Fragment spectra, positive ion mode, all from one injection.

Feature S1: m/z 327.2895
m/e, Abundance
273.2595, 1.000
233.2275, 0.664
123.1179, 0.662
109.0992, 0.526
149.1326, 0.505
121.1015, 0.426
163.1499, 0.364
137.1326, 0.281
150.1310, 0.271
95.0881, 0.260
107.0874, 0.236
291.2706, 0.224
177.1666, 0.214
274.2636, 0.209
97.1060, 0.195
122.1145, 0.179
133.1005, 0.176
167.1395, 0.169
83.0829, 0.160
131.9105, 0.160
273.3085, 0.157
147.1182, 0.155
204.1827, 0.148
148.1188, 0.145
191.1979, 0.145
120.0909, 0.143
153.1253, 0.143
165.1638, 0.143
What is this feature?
Tentative composition C20H39O3+. Retention 330 s.

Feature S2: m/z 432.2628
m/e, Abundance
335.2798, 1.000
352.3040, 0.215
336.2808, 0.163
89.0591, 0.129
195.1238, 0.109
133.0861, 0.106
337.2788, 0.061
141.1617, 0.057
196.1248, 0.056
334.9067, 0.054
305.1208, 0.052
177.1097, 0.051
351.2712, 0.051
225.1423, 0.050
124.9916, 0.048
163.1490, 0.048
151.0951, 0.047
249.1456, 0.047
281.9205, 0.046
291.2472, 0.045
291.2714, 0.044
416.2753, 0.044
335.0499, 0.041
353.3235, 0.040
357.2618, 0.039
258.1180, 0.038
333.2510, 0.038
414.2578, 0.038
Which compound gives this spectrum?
Losses from the precursor: SO3 to 352.3040. Low-mass fragments fit 89.0591 C4H9O2+. Retention 320 s.

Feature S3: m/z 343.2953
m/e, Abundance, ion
254.2099, 1.000, C15H28NO2+
240.2313, 0.804, C15H30NO+
241.2358, 0.418, 
255.2127, 0.154, 
328.2506, 0.149, 
209.8953, 0.120, 
109.0999, 0.115, C8H13+
164.0914, 0.109, 
257.1960, 0.092, 
110.0990, 0.087, 
253.0616, 0.087, 
163.0755, 0.084, C10H11O2+
305.0204, 0.084, 
244.0821, 0.075, 
283.2642, 0.072, C18H35O2+
341.2577, 0.070, 
255.2549, 0.065, 
343.2988, 0.065, precursor
259.1541, 0.062, 
254.2458, 0.060, C16H32NO+
286.2197, 0.059, 
257.0207, 0.053, 
314.9220, 0.045, 
240.8194, 0.038, 
244.0510, 0.038, 
146.0767, 0.033, 
242.2406, 0.028, 
242.2685, 0.027, 
Identity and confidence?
Tentative composition C19H39N2O3+. Likely class: Carboxylic acids and derivatives. Retention 336 s.

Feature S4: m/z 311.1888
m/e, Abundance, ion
85.1012, 1.000, C6H13+
99.1165, 0.427, C7H15+
113.1333, 0.343, C8H17+
127.1496, 0.250, 
142.9989, 0.200, 
169.1986, 0.171, 
86.1035, 0.131, 
161.0155, 0.096, 
145.0057, 0.090, 
100.1186, 0.088, 
144.0008, 0.084, 
237.1222, 0.080, 
170.1939, 0.077, 
207.1020, 0.077, 
114.1390, 0.071, 
113.1528, 0.065, 
265.8081, 0.038, 
What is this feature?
[M+H]+ of C14H30O5S; a weak lead is C12-ae1s (tentative), CCCCCCCCCCCCOCCOS(=O)(=O)O or something close to it. This ion alone may not settle the call. Retention 338 s.

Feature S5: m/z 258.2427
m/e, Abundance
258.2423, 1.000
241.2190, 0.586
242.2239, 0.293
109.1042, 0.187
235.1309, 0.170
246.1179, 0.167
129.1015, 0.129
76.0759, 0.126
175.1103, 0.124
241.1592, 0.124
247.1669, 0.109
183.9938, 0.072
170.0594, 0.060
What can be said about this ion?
Tentative composition C15H32NO2+. A better scan would help confirm this. Retention 327 s.

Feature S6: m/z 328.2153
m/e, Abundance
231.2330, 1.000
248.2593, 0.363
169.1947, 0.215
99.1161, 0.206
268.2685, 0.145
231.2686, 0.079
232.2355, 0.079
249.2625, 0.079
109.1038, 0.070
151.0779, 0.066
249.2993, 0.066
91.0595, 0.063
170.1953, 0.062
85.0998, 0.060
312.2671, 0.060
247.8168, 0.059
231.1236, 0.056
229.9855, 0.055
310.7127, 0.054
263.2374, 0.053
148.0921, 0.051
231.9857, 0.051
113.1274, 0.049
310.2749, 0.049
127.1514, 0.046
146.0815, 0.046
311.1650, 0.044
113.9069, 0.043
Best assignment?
Losses from the precursor: SO3 to 248.2593. Low-mass fragments fit 169.1947 C12H25+, 99.1161 C7H15+, 85.0998 C6H13+. Retention 340 s.

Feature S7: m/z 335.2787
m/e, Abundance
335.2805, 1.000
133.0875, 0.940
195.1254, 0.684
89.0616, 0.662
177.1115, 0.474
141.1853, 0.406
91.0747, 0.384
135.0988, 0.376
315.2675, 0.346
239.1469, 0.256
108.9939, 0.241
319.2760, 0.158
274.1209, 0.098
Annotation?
Tentative composition C18H39O5+. A better scan would help confirm this. Much of the strong signal is not assigned to this ion. Retention 320 s.

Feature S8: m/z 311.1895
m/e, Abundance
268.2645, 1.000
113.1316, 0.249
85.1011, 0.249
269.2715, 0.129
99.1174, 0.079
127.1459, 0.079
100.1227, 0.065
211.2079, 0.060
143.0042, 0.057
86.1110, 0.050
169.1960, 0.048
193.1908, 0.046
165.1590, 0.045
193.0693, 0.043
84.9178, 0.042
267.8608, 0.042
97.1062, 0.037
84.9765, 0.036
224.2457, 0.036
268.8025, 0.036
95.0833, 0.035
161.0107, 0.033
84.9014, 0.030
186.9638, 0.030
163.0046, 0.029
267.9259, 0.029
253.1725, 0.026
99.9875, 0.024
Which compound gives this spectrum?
Low-mass fragments fit 113.1316 C8H17+, 99.1174 C7H15+, 85.1011 C6H13+. Retention 342 s.

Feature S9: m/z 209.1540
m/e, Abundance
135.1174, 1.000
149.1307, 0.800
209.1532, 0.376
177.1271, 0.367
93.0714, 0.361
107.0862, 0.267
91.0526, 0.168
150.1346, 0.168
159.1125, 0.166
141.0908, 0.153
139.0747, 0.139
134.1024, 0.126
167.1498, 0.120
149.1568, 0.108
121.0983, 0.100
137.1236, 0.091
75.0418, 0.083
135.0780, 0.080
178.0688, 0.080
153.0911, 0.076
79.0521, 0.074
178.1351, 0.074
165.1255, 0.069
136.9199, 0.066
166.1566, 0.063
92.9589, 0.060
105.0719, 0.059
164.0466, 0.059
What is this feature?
Ion formula C13H21O2+; adduct and structure open. A better scan would help confirm this. Retention 321 s.

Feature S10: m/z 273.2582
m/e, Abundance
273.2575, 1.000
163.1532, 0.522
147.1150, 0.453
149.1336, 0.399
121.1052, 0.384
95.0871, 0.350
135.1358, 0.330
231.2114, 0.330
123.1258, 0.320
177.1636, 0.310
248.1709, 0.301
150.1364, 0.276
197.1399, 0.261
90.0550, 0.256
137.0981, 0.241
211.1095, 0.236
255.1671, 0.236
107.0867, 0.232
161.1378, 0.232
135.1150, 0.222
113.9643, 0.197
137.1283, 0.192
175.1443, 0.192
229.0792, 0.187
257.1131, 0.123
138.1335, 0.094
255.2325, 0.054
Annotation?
Tentative composition C20H33+. Much of the strong signal is not assigned to this ion. Retention 331 s.

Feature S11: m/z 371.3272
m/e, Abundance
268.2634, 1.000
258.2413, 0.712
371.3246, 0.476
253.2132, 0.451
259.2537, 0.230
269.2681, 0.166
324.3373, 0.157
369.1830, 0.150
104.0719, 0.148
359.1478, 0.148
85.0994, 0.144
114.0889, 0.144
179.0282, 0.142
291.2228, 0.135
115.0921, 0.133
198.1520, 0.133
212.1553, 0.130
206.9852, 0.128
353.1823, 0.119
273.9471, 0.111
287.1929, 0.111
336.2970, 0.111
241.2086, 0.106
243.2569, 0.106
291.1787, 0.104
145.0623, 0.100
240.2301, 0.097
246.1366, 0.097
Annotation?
Tentative composition C21H43N2O3+. Much of the strong signal is not assigned to this ion. Retention 345 s.

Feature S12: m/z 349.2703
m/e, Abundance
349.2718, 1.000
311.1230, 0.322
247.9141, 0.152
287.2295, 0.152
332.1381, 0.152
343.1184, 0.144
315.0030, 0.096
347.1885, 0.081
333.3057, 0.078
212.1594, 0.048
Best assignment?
Tentative composition C20H38NaO3+. This ion alone may not settle the call. Retention 331 s.

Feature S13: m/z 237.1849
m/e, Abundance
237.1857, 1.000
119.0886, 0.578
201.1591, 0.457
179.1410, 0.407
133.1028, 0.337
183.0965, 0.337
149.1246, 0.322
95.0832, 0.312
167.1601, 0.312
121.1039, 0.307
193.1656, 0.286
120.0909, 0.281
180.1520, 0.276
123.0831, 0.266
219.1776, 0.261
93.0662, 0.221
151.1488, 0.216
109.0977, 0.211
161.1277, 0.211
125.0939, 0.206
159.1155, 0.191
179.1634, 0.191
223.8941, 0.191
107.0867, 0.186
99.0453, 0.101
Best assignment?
Ion formula C15H25O2+; adduct and structure open. Much of the strong signal is not assigned to this ion. Retention 321 s.

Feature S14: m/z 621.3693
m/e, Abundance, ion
169.1950, 1.000, C12H25+
99.1175, 0.583, C7H15+
311.1897, 0.552, C14H31O5S+
231.2333, 0.542, C14H31O2+
85.1012, 0.383, C6H13+
143.0007, 0.315, C2H7O5S+
127.1463, 0.254, 
113.1318, 0.253, C8H17+
161.0090, 0.120, 
232.2396, 0.112, 
128.1474, 0.107, 
313.1825, 0.098, C17H29O3S+
246.9819, 0.086, 
86.8652, 0.081, 
170.1995, 0.080, 
228.1261, 0.072, 
127.1703, 0.071, 
144.0026, 0.071, 
100.1345, 0.069, 
85.0313, 0.066, 
233.2349, 0.066, 
258.2425, 0.066, 
110.8887, 0.065, 
133.0798, 0.065, 
292.9481, 0.065, 
114.1319, 0.063, 
239.1068, 0.063, C16H15O2+
313.2093, 0.062, 
What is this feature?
Tentative composition C28H61O10S2+. Retention 340 s.

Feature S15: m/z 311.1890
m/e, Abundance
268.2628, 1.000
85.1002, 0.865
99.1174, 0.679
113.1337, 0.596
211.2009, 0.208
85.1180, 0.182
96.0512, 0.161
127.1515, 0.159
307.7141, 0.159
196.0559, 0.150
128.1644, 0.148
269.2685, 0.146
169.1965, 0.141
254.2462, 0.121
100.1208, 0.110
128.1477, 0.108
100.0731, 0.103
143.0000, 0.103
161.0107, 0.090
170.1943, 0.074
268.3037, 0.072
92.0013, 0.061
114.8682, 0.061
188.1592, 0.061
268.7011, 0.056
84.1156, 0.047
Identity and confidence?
Low-mass fragments fit 113.1337 C8H17+, 99.1174 C7H15+, 85.1002 C6H13+. Retention 344 s.

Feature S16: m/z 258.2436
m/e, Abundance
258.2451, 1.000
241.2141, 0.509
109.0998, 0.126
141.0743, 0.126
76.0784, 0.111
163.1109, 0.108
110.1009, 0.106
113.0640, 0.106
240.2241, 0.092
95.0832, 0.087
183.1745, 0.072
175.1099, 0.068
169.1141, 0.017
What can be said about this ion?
Ranked ion formulas (unconfirmed): C15H32NO2+ 0.59. Top candidate: [M+H]+ of C15H31NO2. If C15H32NO2+: peaks explained: 241.2141 C15H29O2+, 183.1745 C12H23O+, 109.0998 C8H13+. Retention 330 s.

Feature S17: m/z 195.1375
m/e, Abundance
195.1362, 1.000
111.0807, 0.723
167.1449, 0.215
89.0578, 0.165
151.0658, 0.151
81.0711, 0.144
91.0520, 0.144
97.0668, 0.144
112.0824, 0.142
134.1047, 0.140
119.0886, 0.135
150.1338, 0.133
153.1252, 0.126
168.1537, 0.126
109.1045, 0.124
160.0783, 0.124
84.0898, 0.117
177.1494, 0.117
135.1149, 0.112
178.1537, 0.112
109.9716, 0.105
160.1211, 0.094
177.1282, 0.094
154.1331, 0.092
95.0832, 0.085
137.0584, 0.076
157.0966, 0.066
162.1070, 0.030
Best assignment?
Ion formula C12H19O2+; adduct and structure open. Possibly formed in the source. Retention 320 s.

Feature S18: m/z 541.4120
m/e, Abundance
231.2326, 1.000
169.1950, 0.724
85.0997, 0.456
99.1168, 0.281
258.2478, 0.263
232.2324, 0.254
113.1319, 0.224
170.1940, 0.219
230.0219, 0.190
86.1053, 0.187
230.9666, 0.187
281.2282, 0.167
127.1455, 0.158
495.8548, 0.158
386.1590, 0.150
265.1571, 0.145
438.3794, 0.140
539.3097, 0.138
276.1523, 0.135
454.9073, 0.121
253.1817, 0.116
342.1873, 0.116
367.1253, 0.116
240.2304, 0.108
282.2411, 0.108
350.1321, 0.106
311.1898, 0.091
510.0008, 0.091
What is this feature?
Low-mass fragments fit 169.1950 C12H25+, 113.1319 C8H17+, 99.1168 C7H15+, 85.0997 C6H13+. Retention 341 s.

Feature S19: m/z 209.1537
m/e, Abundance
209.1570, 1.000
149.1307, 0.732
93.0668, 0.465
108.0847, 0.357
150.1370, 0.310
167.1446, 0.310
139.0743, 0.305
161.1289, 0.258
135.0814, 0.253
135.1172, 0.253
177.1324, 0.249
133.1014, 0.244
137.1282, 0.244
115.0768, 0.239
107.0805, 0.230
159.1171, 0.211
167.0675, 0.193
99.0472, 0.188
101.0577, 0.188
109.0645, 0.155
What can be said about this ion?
Low-mass fragments fit 135.1172 C10H15+, 135.0814 C9H11O+, 133.1014 C10H13+. Retention 324 s.

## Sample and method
Source given for the study: Homo sapiens
MS platform: maXis
Sample: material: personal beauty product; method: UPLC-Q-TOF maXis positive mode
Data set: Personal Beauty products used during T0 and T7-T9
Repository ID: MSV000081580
